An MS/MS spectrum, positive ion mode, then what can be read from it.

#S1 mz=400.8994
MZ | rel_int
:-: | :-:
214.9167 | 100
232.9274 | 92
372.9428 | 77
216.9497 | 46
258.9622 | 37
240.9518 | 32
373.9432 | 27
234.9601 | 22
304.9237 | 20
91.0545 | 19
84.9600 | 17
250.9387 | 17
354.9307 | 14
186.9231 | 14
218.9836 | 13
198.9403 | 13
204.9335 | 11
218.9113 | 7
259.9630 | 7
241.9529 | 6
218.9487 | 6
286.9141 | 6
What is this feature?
Likely inorganic or metal-containing ion. RT 69 s.

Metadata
The study covers: Bacteria, Fungi
MS platform: Q Exactive Plus
Study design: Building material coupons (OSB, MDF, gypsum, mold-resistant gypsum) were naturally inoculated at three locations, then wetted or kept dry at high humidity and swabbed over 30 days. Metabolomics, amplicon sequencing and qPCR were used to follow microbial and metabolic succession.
Material: building material coupon swab
Setting: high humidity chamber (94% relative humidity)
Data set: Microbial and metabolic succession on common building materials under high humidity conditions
Keywords: metabolomics, built environment
Accession: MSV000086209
